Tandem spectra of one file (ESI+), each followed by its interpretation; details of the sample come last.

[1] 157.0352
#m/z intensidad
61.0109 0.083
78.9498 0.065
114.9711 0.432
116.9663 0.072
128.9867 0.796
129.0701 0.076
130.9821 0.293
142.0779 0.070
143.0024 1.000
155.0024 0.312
Best ion formula, uncertain: C4H13O2S2+. This ion alone may not settle the call. It comes off at 40 s.

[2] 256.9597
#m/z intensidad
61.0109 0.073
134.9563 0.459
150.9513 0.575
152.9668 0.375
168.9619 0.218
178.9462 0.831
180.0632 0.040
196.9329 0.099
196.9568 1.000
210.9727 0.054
Likely inorganic or metal-containing ion. Confidence 0.80. It comes off at 46 s.

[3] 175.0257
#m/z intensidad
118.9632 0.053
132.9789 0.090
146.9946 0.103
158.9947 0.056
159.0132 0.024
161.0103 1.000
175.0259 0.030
Reads as calcium adduct ion (CaC3H12O4Na+). Confidence 0.62. It comes off at 57 s.

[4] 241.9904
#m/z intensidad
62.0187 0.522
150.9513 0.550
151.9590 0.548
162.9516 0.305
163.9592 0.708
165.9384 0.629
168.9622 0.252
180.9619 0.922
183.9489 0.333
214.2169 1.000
Likely inorganic or metal-containing ion. Confidence 0.80. It comes off at 58 s.

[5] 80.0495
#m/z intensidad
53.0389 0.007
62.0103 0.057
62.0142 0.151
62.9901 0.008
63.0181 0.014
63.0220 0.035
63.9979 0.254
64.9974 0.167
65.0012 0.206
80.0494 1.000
Best ion formula, uncertain: C5H6N+. It comes off at 59 s.

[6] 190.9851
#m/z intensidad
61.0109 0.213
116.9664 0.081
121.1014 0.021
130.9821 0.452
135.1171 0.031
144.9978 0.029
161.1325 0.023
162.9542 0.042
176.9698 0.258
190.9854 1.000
Likely inorganic or metal-containing ion. Confidence 0.80. It comes off at 62 s.

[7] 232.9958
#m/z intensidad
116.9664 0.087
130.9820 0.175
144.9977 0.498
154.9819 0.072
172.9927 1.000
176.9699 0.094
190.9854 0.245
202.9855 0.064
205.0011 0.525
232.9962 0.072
Losses from the precursor: CO to 205.0011, C2H2O to 190.9854. It comes off at 67 s.

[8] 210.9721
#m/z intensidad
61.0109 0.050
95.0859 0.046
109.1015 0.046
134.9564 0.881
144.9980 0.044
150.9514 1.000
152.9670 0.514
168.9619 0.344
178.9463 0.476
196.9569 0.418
Likely inorganic or metal-containing ion. Confidence 0.80. It comes off at 73 s.

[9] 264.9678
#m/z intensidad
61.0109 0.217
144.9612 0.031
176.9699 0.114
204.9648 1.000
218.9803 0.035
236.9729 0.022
Likely inorganic or metal-containing ion. Confidence 0.80. It comes off at 76 s.

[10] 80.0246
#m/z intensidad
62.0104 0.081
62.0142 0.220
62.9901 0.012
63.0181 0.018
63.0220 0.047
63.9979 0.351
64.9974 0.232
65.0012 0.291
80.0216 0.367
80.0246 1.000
The ion is C2H7OS+. What was isolated is the M+1 isotope of that ion. It comes off at 90 s.

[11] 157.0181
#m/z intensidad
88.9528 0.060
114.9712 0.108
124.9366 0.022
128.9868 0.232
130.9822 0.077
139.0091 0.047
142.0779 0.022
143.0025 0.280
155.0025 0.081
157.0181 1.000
Losses from the precursor: C2H4 to 128.9868, C3H6 to 114.9712. It comes off at 91 s.

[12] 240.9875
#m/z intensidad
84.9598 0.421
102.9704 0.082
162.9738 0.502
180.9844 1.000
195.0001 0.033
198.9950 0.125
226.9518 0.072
Likely inorganic or metal-containing ion. Confidence 0.80. It comes off at 92 s.

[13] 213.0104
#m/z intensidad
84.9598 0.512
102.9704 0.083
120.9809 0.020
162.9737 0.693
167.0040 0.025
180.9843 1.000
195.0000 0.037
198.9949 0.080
Likely inorganic or metal-containing ion. Confidence 0.80. It comes off at 95 s.

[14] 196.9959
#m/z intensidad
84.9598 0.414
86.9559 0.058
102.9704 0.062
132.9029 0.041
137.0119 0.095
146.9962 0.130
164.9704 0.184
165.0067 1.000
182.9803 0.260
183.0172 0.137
Reads as calcium adduct ion (CaC2H6N4O3Na+). Confidence 0.73. It comes off at 100 s.

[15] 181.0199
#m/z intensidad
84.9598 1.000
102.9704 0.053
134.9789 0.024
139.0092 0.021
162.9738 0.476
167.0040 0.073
Likely inorganic or metal-containing ion. Confidence 0.80. It comes off at 100 s.

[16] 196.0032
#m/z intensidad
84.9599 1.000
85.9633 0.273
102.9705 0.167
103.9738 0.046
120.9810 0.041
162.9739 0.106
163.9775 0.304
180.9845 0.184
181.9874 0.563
Likely inorganic or metal-containing ion. Confidence 0.80. It comes off at 100 s.

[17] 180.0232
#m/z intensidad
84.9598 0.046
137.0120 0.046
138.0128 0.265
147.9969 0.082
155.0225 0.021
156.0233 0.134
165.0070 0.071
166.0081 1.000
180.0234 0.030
Reads as iron adduct ion (FeC8H12O+). Confidence 0.75. It comes off at 101 s.

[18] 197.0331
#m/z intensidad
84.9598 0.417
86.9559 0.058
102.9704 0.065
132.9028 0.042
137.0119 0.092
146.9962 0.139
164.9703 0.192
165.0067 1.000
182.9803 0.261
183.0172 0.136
Reads as calcium adduct ion (CaC4H13O6+). Confidence 0.70. It comes off at 102 s.

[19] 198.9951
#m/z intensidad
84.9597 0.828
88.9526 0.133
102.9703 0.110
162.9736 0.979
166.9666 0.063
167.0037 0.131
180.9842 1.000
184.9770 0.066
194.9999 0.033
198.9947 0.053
Likely inorganic or metal-containing ion. Confidence 0.80. It comes off at 103 s.

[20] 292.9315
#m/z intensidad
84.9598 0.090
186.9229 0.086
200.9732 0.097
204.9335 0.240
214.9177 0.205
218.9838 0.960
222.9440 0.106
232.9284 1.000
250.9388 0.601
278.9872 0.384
Likely inorganic or metal-containing ion. Confidence 0.80. It comes off at 103 s.

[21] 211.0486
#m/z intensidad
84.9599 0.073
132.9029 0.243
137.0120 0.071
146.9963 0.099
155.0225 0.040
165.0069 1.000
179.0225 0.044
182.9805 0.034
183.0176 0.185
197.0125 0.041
Likely metal adduct ion. Confidence 0.61. It comes off at 103 s.

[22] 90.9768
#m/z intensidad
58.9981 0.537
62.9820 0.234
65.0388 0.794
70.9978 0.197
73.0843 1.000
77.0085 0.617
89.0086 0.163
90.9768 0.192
Losses from the precursor: CO to 62.9820. It comes off at 113 s.

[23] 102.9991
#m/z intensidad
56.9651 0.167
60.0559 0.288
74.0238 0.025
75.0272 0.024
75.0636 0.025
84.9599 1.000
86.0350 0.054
Likely inorganic or metal-containing ion. Confidence 0.80. It comes off at 113 s.

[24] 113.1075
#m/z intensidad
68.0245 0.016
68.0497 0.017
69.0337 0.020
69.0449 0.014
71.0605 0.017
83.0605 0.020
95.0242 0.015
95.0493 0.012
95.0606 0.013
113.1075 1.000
The ion is C6H13N2+. It comes off at 115 s.

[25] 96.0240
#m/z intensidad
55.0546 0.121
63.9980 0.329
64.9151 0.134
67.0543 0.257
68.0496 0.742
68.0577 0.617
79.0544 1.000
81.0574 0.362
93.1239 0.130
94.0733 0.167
Losses from the precursor: CH4O to 63.9980. It comes off at 120 s.

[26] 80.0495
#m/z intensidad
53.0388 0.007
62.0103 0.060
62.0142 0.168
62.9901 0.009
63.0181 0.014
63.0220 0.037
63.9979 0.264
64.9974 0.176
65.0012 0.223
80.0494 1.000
Best ion formula, uncertain: C5H6N+. It comes off at 123 s.

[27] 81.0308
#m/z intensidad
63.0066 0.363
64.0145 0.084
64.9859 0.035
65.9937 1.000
Best ion formula, uncertain: C3H6NaO+. This ion alone may not settle the call. It comes off at 124 s.

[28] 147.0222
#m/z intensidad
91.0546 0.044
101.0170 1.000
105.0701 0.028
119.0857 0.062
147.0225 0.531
Tentatively 2-Aminothiazoline-4-carboxylic acid, NC1=NC(C(=O)O)CS1 (C4H6N2O2S, [M+H]+). Class: Carboxylic acids and derivatives. Confidence 0.60. It comes off at 126 s.
Peaks: m/z 101.0170 C3H5N2S+ (CH2O2 lost) | m/z 147.0225 precursor
Candidates for C4H6N2O2S [M+H]+, with the chance of each: 2-Aminothiazoline-4-carboxylic acid, NC1=NC(C(=O)O)CS1 60% | 2-sulfanylideneimidazolidine-4-carboxylic acid, O=C(O)C1CNC(=S)N1 7% | 2-amino-3-isothiocyanatopropanoic acid, NC(CN=C=S)C(=O)O 4% | not listed 29%

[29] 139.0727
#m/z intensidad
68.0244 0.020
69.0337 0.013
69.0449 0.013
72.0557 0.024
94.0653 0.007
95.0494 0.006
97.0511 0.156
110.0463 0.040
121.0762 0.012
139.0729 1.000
The ion is C6H12NaO2+. This ion alone may not settle the call. It comes off at 131 s.

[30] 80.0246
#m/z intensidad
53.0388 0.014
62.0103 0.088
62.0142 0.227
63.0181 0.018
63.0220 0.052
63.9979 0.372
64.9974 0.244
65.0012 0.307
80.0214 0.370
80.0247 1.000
The ion is C2H7OS+. What was isolated is the M+1 isotope of that ion. It comes off at 133 s.

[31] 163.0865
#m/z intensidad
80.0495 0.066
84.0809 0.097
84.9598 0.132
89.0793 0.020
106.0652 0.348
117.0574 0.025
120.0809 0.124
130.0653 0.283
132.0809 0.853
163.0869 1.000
The ion is C9H11N2O+. It comes off at 136 s.

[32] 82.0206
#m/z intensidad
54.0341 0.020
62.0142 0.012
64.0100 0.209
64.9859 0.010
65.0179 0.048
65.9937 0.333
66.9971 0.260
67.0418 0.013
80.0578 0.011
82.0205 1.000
Losses from the precursor: H2O to 64.0100. It comes off at 139 s.

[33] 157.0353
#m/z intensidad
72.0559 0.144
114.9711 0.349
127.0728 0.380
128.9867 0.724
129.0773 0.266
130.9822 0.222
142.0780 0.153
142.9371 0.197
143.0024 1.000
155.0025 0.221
Unassigned. It comes off at 140 s.

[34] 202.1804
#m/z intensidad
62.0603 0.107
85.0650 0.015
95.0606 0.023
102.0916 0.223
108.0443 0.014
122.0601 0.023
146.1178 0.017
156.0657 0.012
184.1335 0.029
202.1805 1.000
Tentatively 4-Hydroxy-1-(2-hydroxyethyl)-2,2,6,6-tetramethylpiperidine, CC1(C)CC(O)CC(C)(C)N1CCO (C11H23NO2, [M+H]+). This spectrum alone may not be enough to confirm it. Confidence 0.52. It comes off at 144 s.
Peaks: m/z 62.0603 C2H8NO+ (C9H16O lost) | m/z 85.0650 C5H9O+ (C6H15NO lost) | m/z 102.0916 C5H12NO+ (C6H12O lost) | m/z 146.1178 C7H16NO2+ (C4H8 lost) | m/z 202.1805 precursor
Candidates for C11H23NO2 [M+H]+, with the chance of each: 4-Hydroxy-1-(2-hydroxyethyl)-2,2,6,6-tetramethylpiperidine, CC1(C)CC(O)CC(C)(C)N1CCO 52% | 1-(2-hydroxyethyl)-2,2,5,6-tetramethylpiperidin-4-ol, CC1C(O)CC(C)(C)N(CCO)C1C 3% | 1-(2-hydroxyethyl)-2,2,5,5-tetramethylpiperidin-4-ol, CC1(C)CN(CCO)C(C)(C)CC1O 3% | not listed 42%

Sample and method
MS platform: Q Exactive HF
Setting: river, Luxembourg monitoring
Material: river surface water
Extract: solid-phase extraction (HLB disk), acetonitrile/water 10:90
Method: LC-HRMS Q Exactive HF, positive mode
Dataset: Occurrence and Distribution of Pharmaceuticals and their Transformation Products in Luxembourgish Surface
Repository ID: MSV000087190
